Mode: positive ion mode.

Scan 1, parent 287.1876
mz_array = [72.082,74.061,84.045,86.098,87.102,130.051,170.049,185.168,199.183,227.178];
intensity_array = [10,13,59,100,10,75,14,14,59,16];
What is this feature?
By mass alone: 86.098 C5H12N+, 74.061 C3H8NO+, 72.082 C4H10N+. Commonly read as 86.098 (leucine or isoleucine immonium), though other structures fit. Ranked ion formulas (unconfirmed): C16H23N4O+, score 0.31. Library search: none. RT = 167 s

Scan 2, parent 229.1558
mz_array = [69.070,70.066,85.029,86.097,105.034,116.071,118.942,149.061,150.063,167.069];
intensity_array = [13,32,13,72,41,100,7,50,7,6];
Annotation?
Ion C11H21N2O3+, likely [M+H]+ of C11H20N2O3; structure open. Estimated probability 0.86. RT = 48 s.
Peak formulas, by exact mass: 69.070 C5H9+; 70.066 C4H8N+; 85.029 C4H5O2+; 86.097 C5H12N+; 105.034 C7H5O+; 116.071 C5H10NO2+
Chance of each structure for C11H20N2O3 [M+H]+: H-Ile-Pro-OH, CCC(C)C(N)C(=O)N1CCCC1C(=O)O 31%; Leucylproline, CC(C)CC(N)C(=O)N1CCCC1C(=O)O 10%; other 59%

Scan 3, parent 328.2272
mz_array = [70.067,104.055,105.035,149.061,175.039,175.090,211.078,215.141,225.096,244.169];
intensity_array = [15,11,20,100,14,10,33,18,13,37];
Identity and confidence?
Ion C16H30N3O4+, likely [M+H]+ of C16H29N3O4; structure open. A better scan would help confirm this. Estimated probability 0.78. RT = 182 s.
Peak formulas, by exact mass: 70.067 C4H8N+; 105.035 C7H5O+; 149.061 C9H9O2+; 175.039 C10H7O3+; 215.141 C10H19N2O3+

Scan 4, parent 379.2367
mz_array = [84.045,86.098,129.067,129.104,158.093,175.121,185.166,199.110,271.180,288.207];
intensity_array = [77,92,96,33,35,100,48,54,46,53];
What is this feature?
By mass alone: 86.098 C5H12N+. Commonly read as 86.098 (leucine or isoleucine immonium), though other structures fit. No formula scored well. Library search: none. RT = 165 s

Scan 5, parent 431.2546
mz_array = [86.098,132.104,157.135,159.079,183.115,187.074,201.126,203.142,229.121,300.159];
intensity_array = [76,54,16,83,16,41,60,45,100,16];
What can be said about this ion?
Ion C19H35N4O7+, likely [M+H]+ of C19H34N4O7; structure open. A better scan would help confirm this. Estimated probability 0.84. RT = 174 s.
Peak formulas, by exact mass: 86.098 C5H12N+; 132.104 C6H14NO2+; 157.135 C8H17N2O+; 159.079 C6H11N2O3+; 183.115 C9H15N2O2+; 187.074 C7H11N2O4+; 201.126 C9H17N2O3+; 203.142 C9H19N2O3+

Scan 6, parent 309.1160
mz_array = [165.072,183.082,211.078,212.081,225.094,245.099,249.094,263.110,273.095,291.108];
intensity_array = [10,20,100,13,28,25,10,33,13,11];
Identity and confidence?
Ion C19H17O4+, likely [M+H]+ of C19H16O4; structure open. Estimated probability 0.77. RT = 185 s.
Peak formulas, by exact mass: 165.072 C13H9+; 183.082 C13H11O+; 211.078 C14H11O2+; 225.094 C15H13O2+; 245.099 C18H13O+; 249.094 C17H13O2+; 263.110 C18H15O2+; 273.095 C19H13O2+
Chance of each structure for C19H16O4 [M+H]+: O=C1C=CC(=O)Cc2ccc(O)c(c2)-c2cc(ccc2O)CC1 (in silico) 9%; O=C1C=Cc2ccc(O)c(c2)-c2cc(ccc2O)CCC(=O)C1 (in silico) 4%; other 87%

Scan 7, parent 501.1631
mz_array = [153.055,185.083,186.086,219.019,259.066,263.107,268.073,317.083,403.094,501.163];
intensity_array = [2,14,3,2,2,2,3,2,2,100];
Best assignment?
Tentatively Kelampayoside A, COc1cc(OC2OC(COC3OCC(O)(CO)C3O)C(O)C(O)C2O)cc(OC)c1OC or a related isomer (C20H30O13, [M+Na]+). A better scan would help confirm this. Estimated probability 0.57. RT = 151 s.
Peak formulas, by exact mass: 185.083 C9H13O4+; 259.066 C7H15O10+; 317.083 C11H18NaO9+; 501.163 precursor

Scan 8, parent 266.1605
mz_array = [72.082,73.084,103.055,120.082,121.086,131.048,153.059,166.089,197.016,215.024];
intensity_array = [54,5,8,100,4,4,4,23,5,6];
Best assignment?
Ranked ion formulas (unconfirmed): C11H24NO6+, score 0.55. Under C11H24NO6+: assigned ions: 166.089 C9H12NO2+, 120.082 C8H10N+, 103.055 C8H7+, 72.082 C4H10N+. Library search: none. RT = 128 s

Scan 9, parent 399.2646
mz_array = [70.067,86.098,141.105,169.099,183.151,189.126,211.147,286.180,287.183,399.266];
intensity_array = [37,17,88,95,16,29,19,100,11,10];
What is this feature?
Ion C19H35N4O5+, likely [M+H]+ of C19H34N4O5; structure open. A better scan would help confirm this. Estimated probability 0.83. RT = 174 s.
Peak formulas, by exact mass: 70.067 C4H8N+; 86.098 C5H12N+; 141.105 C7H13N2O+; 169.099 C8H13N2O2+; 183.151 C10H19N2O+; 399.266 precursor
Chance of each structure for C19H34N4O5 [M+H]+: CCC(C)C(N)C(=O)N1CCCC1C(=O)NC(C)C(=O)NC(C(=O)O)C(C)C (in silico) 10%; CC(C)CC(N)C(=O)N1CCCC1C(=O)NC(C)C(=O)NC(C(=O)O)C(C)C (in silico) 3%; other 87%

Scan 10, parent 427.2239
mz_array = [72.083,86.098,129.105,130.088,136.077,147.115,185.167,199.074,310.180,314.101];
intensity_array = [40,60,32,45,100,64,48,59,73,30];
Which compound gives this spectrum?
By mass alone: 129.105 C6H13N2O+, 86.098 C5H12N+, 72.083 C4H10N+. Commonly read as 86.098 (leucine or isoleucine immonium), though other structures fit. Ranked ion formulas (unconfirmed): C24H31N2O5+, score 0.14. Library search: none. RT = 151 s

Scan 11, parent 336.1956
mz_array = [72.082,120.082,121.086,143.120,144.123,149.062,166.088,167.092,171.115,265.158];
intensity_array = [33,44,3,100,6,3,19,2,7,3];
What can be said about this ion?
Tentatively Ala-Val-Phe, CC(N)C(=O)NC(C(=O)NC(Cc1ccccc1)C(=O)O)C(C)C or a related isomer (C17H25N3O4, [M+H]+). Class: Polypeptides. Estimated probability 0.53. RT = 171 s.
Peak formulas, by exact mass: 72.082 C4H10N+; 120.082 C8H10N+; 143.120 C7H15N2O+; 166.088 C9H12NO2+; 171.115 C8H15N2O2+
Chance of each structure for C17H25N3O4 [M+H]+: Ala-Val-Phe, CC(N)C(=O)NC(C(=O)NC(Cc1ccccc1)C(=O)O)C(C)C 25%; Val-Ala-Phe, CC(NC(=O)C(N)C(C)C)C(=O)NC(Cc1ccccc1)C(=O)O 7%; other 68%

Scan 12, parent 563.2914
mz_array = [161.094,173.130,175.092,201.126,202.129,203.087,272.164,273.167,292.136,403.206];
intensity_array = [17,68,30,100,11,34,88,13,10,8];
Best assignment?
Ion C23H43N6O8S+, likely [M+H]+ of C23H42N6O8S; structure open. Class: Polypeptides. A better scan would help confirm this. Estimated probability 0.90. RT = 173 s.
Peak formulas, by exact mass: 161.094 C6H13N2O3+; 173.130 C8H17N2O2+; 175.092 C7H15N2OS+; 201.126 C9H17N2O3+

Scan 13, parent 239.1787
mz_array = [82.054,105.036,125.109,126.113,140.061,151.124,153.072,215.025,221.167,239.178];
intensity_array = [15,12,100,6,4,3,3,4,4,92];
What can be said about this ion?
Ion formula probably C13H23N2O2+. A better scan would help confirm this. Estimated probability 0.85. RT = 193 s.
Peak formulas, by exact mass: 125.109 C7H13N2+; 221.167 C13H21N2O+; 239.178 precursor

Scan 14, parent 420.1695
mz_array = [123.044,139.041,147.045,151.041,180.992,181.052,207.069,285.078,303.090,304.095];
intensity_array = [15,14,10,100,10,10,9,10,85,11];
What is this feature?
The ion is C21H26NO8+. A better scan would help confirm this. Estimated probability 0.91. RT = 148 s.
Peak formulas, by exact mass: 123.044 C7H7O2+; 139.041 C7H7O3+; 147.045 C9H7O2+; 151.041 C8H7O3+; 181.052 C9H9O4+; 285.078 C16H13O5+; 303.090 C16H15O6+

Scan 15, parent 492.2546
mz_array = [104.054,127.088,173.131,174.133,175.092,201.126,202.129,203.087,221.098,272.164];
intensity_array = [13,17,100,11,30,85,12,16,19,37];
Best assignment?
Ion C20H38N5O7S+, likely [M+H]+ of C20H37N5O7S; structure open. A better scan would help confirm this. Estimated probability 0.75. RT = 164 s.
Peak formulas, by exact mass: 104.054 C4H10NS+; 127.088 C6H11N2O+; 173.131 C8H17N2O2+; 175.092 C7H15N2OS+; 201.126 C9H17N2O3+

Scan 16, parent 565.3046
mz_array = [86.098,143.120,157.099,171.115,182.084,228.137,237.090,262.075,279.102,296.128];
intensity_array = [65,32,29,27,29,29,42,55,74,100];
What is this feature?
Ion C26H41N6O8+, likely [M+H]+ of C26H40N6O8; structure open. Class: Polypeptides. A better scan would help confirm this. Estimated probability 0.85. RT = 180 s.
Peak formulas, by exact mass: 86.098 C5H12N+; 143.120 C7H15N2O+; 157.099 C7H13N2O2+; 171.115 C8H15N2O2+
Chance of each structure for C26H40N6O8 [M+H]+: CC(C)CC(NC(=O)CNC(=O)C(N)C(C)C)C(=O)NC(CC(N)=O)C(=O)NC(Cc1ccc(O)cc1)C(=O)O (in silico) 11%; other 89%

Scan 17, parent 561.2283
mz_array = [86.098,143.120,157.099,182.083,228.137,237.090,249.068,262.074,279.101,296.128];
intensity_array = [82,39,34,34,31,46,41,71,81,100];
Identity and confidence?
By mass alone: 86.098 C5H12N+. Commonly read as 86.098 (leucine or isoleucine immonium), though other structures fit. No formula scored well. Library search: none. RT = 181 s

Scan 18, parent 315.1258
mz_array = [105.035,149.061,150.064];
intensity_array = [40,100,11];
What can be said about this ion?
Likely Diethylene glycol dibenzoate, O=C(OCCOCCOC(=O)c1ccccc1)c1ccccc1 or a close isomer (C18H18O5, [M+H]+). Estimated probability 0.89. RT = 131 s.
Peak formulas, by exact mass: 105.035 C7H5O+; 149.061 C9H9O2+
Chance of each structure for C18H18O5 [M+H]+: Diethylene glycol dibenzoate, O=C(OCCOCCOC(=O)c1ccccc1)c1ccccc1 48%; other 52%

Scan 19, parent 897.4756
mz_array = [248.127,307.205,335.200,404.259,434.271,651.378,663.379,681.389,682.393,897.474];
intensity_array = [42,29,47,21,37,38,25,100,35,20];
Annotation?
No formula scored well. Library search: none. RT = 161 s

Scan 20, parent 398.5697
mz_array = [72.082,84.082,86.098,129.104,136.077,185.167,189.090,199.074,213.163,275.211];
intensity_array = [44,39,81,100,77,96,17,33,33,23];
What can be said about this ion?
By mass alone: 86.098 C5H12N+, 84.082 C5H10N+, 72.082 C4H10N+. Commonly read as 86.098 (leucine or isoleucine immonium), 84.082 (lysine or pipecolate immonium), though other structures fit. No formula scored well. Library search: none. RT = 183 s

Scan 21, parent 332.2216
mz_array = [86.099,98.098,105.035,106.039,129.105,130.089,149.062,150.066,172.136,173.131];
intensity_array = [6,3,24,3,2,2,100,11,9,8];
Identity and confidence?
Ion C15H30N3O5+, likely [M+H]+ of C15H29N3O5; structure open. A better scan would help confirm this. Estimated probability 0.75. RT = 179 s.
Peak formulas, by exact mass: 105.035 C7H5O+; 149.062 C9H9O2+; 172.136 C9H18NO2+; 173.131 C13H17+
Chance of each structure for C15H29N3O5 [M+H]+: Ser-Leu-Leu, CC(C)CC(NC(=O)C(CC(C)C)NC(=O)C(N)CO)C(=O)O 11%; Ser-Ile-Leu, CCC(C)C(NC(=O)C(N)CO)C(=O)NC(CC(C)C)C(=O)O 3%; Ser-Leu-Ile, CCC(C)C(NC(=O)C(CC(C)C)NC(=O)C(N)CO)C(=O)O 3%; Ser-Ile-Ile, CCC(C)C(NC(=O)C(NC(=O)C(N)CO)C(C)CC)C(=O)O 3%; other 80%

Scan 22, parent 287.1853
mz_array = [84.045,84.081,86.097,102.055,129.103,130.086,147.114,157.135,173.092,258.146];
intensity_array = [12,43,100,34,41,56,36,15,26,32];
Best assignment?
By mass alone: 86.097 C5H12N+, 84.081 C5H10N+. Commonly read as 86.097 (leucine or isoleucine immonium), 84.081 (lysine or pipecolate immonium), though other structures fit. No formula scored well. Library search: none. RT = 38 s

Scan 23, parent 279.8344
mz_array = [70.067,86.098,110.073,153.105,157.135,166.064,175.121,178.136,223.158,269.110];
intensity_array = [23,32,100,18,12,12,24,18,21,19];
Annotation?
By mass alone: 70.067 C4H8N+. Commonly read as 70.067 (proline immonium), though other structures fit. No formula scored well. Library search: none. RT = 172 s

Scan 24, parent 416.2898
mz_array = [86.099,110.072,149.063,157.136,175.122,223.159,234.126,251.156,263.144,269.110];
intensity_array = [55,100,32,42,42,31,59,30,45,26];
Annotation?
Ion formula probably C18H42NO9+. A better scan would help confirm this. Some main peaks are unassigned, so the spectrum may be mixed. RT = 171 s

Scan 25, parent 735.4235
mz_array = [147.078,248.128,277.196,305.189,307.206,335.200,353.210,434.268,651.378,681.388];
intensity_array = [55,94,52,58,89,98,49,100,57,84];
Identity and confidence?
Ion formula probably C32H59N6O13+. Estimated probability 0.53. RT = 163 s.
Peak formulas, by exact mass: 147.078 C5H11N2O3+; 434.268 C23H36N3O5+; 681.388 C32H53N6O10+

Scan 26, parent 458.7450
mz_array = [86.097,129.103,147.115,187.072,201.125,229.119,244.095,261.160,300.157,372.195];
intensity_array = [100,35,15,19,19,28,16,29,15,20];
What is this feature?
By mass alone: 86.097 C5H12N+. Commonly read as 86.097 (leucine or isoleucine immonium), though other structures fit. No formula scored well. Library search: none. RT = 134 s

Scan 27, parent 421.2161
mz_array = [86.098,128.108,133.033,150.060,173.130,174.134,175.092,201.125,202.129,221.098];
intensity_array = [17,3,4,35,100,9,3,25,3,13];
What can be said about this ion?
Ion C17H33N4O6S+, likely [M+H]+ of C17H32N4O6S; structure open. Class: Polypeptides. A better scan would help confirm this. Estimated probability 0.87. RT = 165 s.
Peak formulas, by exact mass: 86.098 C5H12N+; 133.033 C5H9O2S+; 150.060 C5H12NO2S+; 173.130 C8H17N2O2+; 201.125 C9H17N2O3+

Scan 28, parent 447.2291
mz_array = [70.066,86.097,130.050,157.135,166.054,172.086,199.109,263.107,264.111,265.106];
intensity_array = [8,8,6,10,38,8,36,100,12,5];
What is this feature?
Reads as magnesium adduct ion (MgC15H36N4O8Na+). Estimated probability 0.65. RT = 87 s

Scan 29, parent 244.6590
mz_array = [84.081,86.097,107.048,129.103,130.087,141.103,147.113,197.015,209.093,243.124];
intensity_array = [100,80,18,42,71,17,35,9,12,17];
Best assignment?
No formula scored well. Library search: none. RT = 38 s

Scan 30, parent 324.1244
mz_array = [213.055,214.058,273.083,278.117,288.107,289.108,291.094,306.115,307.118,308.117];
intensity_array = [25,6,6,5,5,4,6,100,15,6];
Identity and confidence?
Ion formula probably C19H18NO4+. Estimated probability 0.78. RT = 88 s.
Peak formulas, by exact mass: 213.055 C13H9O3+; 278.117 C18H16NO2+; 306.115 C19H16NO3+

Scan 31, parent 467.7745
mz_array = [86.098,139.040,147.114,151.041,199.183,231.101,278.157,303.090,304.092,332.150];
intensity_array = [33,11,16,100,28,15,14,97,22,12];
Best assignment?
By mass alone: 86.098 C5H12N+. Commonly read as 86.098 (leucine or isoleucine immonium), though other structures fit. No formula scored well. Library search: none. RT = 182 s

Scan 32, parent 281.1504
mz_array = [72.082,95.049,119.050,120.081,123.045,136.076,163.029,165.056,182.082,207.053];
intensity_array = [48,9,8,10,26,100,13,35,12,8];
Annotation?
Ion C14H21N2O4+, likely [M+H]+ of C14H20N2O4; structure open. Estimated probability 0.95. RT = 34 s.
Peak formulas, by exact mass: 72.082 C4H10N+; 95.049 C6H7O+; 119.050 C8H7O+; 120.081 C8H10N+; 123.045 C7H7O2+; 136.076 C8H10NO+; 165.056 C9H9O3+; 182.082 C9H12NO3+
Chance of each structure for C14H20N2O4 [M+H]+: Val-Tyr, CC(C)C(N)C(=O)NC(Cc1ccc(O)cc1)C(=O)O 30%; CCCC(N)C(=O)NC(Cc1ccc(O)cc1)C(=O)O 4%; other 66%

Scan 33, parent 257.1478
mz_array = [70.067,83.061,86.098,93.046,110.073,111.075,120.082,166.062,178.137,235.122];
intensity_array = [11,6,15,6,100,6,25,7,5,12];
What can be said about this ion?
By mass alone: 86.098 C5H12N+, 70.067 C4H8N+. Commonly read as 86.098 (leucine or isoleucine immonium), though other structures fit. Ranked ion formulas (unconfirmed): C12H21N2O4+, score 0.10. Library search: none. RT = 170 s

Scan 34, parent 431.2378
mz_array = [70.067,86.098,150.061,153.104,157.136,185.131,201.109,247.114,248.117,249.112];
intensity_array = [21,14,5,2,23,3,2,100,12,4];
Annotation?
Ion C19H35N4O5S+, likely [M+H]+ of C19H34N4O5S; structure open. Class: Polypeptides. A better scan would help confirm this. Estimated probability 0.83. RT = 181 s.
Peak formulas, by exact mass: 70.067 C4H8N+; 86.098 C5H12N+; 150.061 C5H12NO2S+; 157.136 C8H17N2O+; 247.114 C10H19N2O3S+; 249.112 C14H17O4+
Chance of each structure for C19H34N4O5S [M+H]+: CCC(C)C(NC(=O)C(C)N)C(=O)N1CCCC1C(=O)NC(CCSC)C(=O)O 15%; CSCCC(NC(=O)C1CCCN1C(=O)C(CC(C)C)NC(=O)C(C)N)C(=O)O 4%; other 81%

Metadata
Species: Homo sapiens
Acquired on: maXis
Preparation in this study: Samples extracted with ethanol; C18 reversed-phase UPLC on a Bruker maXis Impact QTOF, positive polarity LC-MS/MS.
Clinical group: healthy late preterm infant
Material: oral cavity swab
Method: C18 RP-UPLC maXis Impact positive mode
Keywords: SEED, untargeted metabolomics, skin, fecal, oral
